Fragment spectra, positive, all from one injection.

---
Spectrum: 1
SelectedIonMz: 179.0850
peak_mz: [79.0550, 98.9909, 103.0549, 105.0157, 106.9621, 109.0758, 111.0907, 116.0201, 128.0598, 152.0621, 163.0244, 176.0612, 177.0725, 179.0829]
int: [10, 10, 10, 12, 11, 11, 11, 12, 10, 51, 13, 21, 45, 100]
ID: Best ion formula, uncertain: C14H11+. A better scan would help confirm this. Retention time: 272 s.

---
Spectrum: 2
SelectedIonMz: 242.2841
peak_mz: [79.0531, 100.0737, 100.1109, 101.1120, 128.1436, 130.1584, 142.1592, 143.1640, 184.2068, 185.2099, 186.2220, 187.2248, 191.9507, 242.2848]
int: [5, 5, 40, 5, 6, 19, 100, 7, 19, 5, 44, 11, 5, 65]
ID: Composition C16H36N+; not identified further. A better scan would help confirm this. Confidence 0.98. Retention time: 281 s.
Peak assignments: 242.2848 precursor; 186.2220 C12H28N+ (loss of C4H8); 142.1592 C9H20N+ (loss of C7H16); 130.1584 C8H20N+ (loss of C8H16); 128.1436 C8H18N+ (loss of C8H18); 100.1109 C6H14N+ (loss of C10H22)

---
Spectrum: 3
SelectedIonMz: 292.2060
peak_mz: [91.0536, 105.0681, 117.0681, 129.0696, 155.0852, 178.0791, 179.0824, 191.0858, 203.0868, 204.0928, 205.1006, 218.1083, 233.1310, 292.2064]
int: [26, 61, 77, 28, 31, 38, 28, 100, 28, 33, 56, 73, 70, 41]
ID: Composition C21H26N+; not identified further. Retention time: 285 s.

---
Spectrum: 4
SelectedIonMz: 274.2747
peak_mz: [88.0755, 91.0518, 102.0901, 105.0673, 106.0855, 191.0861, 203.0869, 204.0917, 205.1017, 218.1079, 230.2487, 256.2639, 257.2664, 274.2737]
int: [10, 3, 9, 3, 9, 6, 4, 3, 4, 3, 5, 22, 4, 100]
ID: Composition C16H36NO2+; not identified further. Retention time: 316 s.

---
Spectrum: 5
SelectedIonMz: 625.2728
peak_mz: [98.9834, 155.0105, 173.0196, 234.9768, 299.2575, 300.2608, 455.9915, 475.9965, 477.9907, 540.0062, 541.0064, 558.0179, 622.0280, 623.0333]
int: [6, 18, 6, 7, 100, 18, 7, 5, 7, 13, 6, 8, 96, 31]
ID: C24H51O14P2+; most likely C24H50O14P2 as [M+H]+. No structure assigned. Some main peaks are unassigned, so the spectrum may be mixed. Retention time: 350 s.

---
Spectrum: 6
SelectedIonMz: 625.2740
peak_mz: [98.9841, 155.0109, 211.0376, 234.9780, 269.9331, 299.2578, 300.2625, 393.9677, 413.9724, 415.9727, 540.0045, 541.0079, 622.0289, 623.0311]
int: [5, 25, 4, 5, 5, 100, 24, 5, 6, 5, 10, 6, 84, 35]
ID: C24H51O14P2+; most likely C24H50O14P2 as [M+H]+. No structure assigned. Some main peaks are unassigned, so the spectrum may be mixed. Retention time: 351 s.

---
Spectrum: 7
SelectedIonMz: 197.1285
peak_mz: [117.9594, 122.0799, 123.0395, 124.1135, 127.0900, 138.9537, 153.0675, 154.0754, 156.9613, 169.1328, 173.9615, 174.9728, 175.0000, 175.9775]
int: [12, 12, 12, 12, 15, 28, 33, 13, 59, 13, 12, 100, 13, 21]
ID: Best ion formula, uncertain: C10H17N2O2+. Some main peaks are unassigned, so the spectrum may be mixed. Retention time: 372 s.

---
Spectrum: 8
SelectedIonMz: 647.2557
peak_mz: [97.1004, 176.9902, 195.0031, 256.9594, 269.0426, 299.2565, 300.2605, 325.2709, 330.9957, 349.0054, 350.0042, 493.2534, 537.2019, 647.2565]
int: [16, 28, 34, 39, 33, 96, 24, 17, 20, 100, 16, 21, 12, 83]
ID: C24H50NaO14P2+; most likely C24H50O14P2 as [M+Na]+. No structure assigned. A better scan would help confirm this. Confidence 0.73. Retention time: 380 s.
Peak assignments: 647.2565 precursor; 537.2019 C23H39O10P2+ (loss of CH11NaO4); 330.9957 C6H14NaO10P2+; 325.2709 C18H38NaO3+; 299.2565 C18H35O3+; 256.9594 C3H8NaO8P2+; 195.0031 C3H9NaO6P+; 97.1004 C7H13+

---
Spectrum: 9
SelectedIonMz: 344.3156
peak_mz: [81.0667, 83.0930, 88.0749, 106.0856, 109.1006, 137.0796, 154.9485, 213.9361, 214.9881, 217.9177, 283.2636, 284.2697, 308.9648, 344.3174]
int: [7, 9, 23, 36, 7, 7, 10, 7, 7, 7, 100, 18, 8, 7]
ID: Tentatively N,N-bis(2-hydroxyethyl)hexadecanamide, CCCCCCCCCCCCCCCC(=O)N(CCO)CCO or a related isomer (C20H41NO3, [M+H]+). Likely class: Fatty Acyls. Confidence 0.50. Retention time: 401 s.
Possible structures for C20H41NO3 [M+H]+ (probability): N,N-bis(2-hydroxyethyl)hexadecanamide, CCCCCCCCCCCCCCCC(=O)N(CCO)CCO (40%); none of these (60%)
Peak assignments: 344.3174 precursor; 283.2636 C18H35O2+ (loss of C2H7NO); 109.1006 C8H13+; 106.0856 C4H12NO2+; 88.0749 C4H10NO+

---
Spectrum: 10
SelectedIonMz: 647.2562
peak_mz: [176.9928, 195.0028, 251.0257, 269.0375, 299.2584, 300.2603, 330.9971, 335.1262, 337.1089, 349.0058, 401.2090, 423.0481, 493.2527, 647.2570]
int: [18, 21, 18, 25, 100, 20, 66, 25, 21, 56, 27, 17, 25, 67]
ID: C24H50NaO14P2+; most likely C24H50O14P2 as [M+Na]+. No structure assigned. This ion alone may not settle the call. Confidence 0.74. Retention time: 414 s.
Peak assignments: 647.2570 precursor; 493.2527 C21H43NaO9P+ (loss of C3H7O5P); 299.2584 C18H35O3+; 195.0028 C3H9NaO6P+; 176.9928 C3H7NaO5P+

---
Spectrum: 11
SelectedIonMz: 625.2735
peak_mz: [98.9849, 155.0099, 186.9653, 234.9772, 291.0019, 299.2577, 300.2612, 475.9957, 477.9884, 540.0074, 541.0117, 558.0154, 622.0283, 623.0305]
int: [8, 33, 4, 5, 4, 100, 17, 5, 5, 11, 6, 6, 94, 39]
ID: C24H51O14P2+; most likely C24H50O14P2 as [M+H]+. No structure assigned. Some main peaks are unassigned, so the spectrum may be mixed. Retention time: 416 s.

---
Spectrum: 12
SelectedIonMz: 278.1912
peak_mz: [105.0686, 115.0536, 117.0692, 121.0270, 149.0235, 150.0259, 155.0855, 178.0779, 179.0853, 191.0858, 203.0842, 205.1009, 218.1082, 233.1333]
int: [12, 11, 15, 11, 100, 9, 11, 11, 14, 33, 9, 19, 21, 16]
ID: Composition C20H24N+; not identified further. Retention time: 426 s.

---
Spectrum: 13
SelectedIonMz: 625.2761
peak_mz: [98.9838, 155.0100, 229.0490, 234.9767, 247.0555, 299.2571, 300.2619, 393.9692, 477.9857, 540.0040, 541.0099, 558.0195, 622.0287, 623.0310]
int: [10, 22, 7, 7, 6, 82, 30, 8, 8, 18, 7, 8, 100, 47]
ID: C24H51O14P2+; most likely C24H50O14P2 as [M+H]+. No structure assigned. Some main peaks are unassigned, so the spectrum may be mixed. Retention time: 449 s.

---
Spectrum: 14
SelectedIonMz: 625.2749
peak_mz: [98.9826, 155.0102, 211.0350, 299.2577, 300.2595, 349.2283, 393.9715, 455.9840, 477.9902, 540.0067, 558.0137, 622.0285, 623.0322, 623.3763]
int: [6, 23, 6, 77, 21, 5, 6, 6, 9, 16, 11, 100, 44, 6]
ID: C24H51O14P2+; most likely C24H50O14P2 as [M+H]+. No structure assigned. Some main peaks are unassigned, so the spectrum may be mixed. Retention time: 451 s.

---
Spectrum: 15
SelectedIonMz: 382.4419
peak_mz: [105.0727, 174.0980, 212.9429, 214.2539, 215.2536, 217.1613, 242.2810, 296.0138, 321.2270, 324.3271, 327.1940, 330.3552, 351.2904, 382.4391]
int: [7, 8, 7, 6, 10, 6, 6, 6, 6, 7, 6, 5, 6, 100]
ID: Best ion formula, uncertain: C26H56N+. A better scan would help confirm this. Retention time: 493 s.

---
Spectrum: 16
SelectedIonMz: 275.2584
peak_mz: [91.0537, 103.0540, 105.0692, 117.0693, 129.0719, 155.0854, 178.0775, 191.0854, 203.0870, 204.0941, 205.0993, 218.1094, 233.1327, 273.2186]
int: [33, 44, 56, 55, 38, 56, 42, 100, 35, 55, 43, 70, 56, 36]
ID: Unassigned. Retention time: 503 s.

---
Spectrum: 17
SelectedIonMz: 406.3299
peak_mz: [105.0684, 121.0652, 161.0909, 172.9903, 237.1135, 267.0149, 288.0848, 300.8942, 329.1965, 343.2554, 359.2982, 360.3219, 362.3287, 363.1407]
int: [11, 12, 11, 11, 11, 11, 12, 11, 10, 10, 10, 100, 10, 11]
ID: Best ion formula, uncertain: C25H44NO3+. A better scan would help confirm this. Retention time: 508 s.

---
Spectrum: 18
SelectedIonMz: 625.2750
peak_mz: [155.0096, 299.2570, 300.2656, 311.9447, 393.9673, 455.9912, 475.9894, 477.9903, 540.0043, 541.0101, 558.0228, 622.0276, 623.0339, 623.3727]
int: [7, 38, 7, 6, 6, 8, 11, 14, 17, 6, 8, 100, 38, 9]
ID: C24H51O14P2+; most likely C24H50O14P2 as [M+H]+. No structure assigned. Some main peaks are unassigned, so the spectrum may be mixed. Retention time: 517 s.

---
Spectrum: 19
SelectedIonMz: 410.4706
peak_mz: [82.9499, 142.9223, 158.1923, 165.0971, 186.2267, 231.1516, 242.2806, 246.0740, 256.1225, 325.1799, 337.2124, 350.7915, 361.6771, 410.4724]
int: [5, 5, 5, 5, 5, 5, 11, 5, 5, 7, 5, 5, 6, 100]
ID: Best ion formula, uncertain: C28H60N+. A better scan would help confirm this. Retention time: 522 s.

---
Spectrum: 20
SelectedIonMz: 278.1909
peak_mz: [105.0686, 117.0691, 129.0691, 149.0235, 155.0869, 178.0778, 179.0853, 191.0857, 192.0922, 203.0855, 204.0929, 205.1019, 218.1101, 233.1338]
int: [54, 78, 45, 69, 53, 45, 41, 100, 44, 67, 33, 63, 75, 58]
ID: Composition C20H24N+; not identified further. A better scan would help confirm this. Retention time: 524 s.

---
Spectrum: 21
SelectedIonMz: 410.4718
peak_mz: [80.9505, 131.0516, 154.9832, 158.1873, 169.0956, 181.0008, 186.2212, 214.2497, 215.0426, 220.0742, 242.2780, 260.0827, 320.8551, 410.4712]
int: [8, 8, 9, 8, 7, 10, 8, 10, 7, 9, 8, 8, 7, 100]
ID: Best ion formula, uncertain: C28H60N+. A better scan would help confirm this. Retention time: 527 s.

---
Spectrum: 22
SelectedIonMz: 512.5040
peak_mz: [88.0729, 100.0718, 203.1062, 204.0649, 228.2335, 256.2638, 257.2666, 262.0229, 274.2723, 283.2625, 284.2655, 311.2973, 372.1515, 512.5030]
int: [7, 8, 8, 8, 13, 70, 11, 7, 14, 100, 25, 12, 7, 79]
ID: Composition C32H66NO3+; not identified further. A better scan would help confirm this. Confidence 0.92. Retention time: 544 s.
Peak assignments: 512.5030 precursor; 283.2625 C18H35O2+; 256.2638 C16H34NO+

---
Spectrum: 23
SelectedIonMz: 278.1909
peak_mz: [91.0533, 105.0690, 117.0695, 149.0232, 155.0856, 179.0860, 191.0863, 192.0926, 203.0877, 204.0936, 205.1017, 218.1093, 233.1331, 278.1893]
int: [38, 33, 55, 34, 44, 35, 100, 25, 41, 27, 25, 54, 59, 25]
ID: Composition C20H24N+; not identified further. Confidence 1.00. Retention time: 556 s.
Peak assignments: 278.1893 precursor; 233.1331 C18H17+ (loss of C2H7N); 218.1093 C17H14+•; 205.1017 C16H13+ (loss of C4H11N); 204.0936 C16H12+•; 192.0926 C15H12+•; 179.0860 C14H11+ (loss of C6H13N); 155.0856 C12H11+ (loss of C8H13N); 117.0695 C9H9+ (loss of C11H15N); 105.0690 C8H9+ (loss of C12H15N); 91.0533 C7H7+ (loss of C13H17N)

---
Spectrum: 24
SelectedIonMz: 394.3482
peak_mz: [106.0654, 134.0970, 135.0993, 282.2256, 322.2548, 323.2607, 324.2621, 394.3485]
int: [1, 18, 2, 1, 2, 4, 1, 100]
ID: [M+H]+ of C28H43N, probably DODPA, CC(C)(C)CC(C)(C)c1ccc(Nc2ccc(C(C)(C)CC(C)(C)C)cc2)cc1. Confidence 0.71. Retention time: 590 s.
Possible structures for C28H43N [M+H]+ (probability): DODPA, CC(C)(C)CC(C)(C)c1ccc(Nc2ccc(C(C)(C)CC(C)(C)C)cc2)cc1 (71%); CCCCCC(C)(C)c1ccc(Nc2ccc(C(C)(C)CCCCC)cc2)cc1 (12%); CCC(C)(C)C(C)(C)c1ccc(Nc2ccc(C(C)(C)C(C)(C)CC)cc2)cc1 (4%); none of these (13%)
Peak assignments: 394.3485 precursor; 323.2607 C23H33N+•; 134.0970 C9H12N+; 106.0654 C7H8N+

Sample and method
Instrument: maXis
Sample metadata: run type: blank; method: C18 reverse phase, positive ESI LC-MS/MS
Keywords: Metabolomics
